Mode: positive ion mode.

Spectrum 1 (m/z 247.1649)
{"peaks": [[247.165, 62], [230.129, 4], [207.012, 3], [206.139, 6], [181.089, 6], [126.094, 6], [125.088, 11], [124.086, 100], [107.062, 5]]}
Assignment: Tentative composition C12H19N6+. A better scan would help confirm this. (p = 0.89). tR 594 s.
Peaks: 124.086 = C6H10N3+; 206.139 = C10H16N5+ (C2H3N lost); 247.165 = C12H19N6+ (precursor)

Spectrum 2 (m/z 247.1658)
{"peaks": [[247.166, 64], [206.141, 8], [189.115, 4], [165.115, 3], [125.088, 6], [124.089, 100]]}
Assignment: Ion formula C12H19N6+; adduct and structure open. A better scan would help confirm this. Some main peaks are unassigned, so the spectrum may be mixed. tR 597 s.

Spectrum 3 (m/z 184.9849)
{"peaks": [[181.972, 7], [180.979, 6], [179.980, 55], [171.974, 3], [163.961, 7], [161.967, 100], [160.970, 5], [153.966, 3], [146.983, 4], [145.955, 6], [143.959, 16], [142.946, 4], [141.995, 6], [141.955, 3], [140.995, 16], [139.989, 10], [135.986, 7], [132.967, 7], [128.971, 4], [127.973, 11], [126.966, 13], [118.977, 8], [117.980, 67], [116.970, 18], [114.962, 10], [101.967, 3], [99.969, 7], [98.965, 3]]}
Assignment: Likely inorganic or metal-containing ion. (p = 0.80). tR 597 s.

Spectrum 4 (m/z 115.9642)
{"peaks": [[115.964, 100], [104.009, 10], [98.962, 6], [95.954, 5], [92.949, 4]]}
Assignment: Likely inorganic or metal-containing ion. A better scan would help confirm this. (p = 0.77). tR 597 s.

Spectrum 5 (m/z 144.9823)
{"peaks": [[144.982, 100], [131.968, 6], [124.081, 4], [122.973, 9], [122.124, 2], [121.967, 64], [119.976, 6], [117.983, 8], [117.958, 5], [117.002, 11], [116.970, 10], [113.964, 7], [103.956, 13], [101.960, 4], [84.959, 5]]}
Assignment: Tentative composition C5H2N2NaS+. A better scan would help confirm this. tR 600 s.

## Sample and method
Species: Homo sapiens
Mass spectrometer: maXis
Preparation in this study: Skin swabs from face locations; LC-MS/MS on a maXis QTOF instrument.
Material: facial skin swab
Treatment: Colgate facial cleanser
Time: day 14, 4 hours after use
Title: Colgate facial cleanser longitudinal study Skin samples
Tags: Facial cleanser, skin, temporal
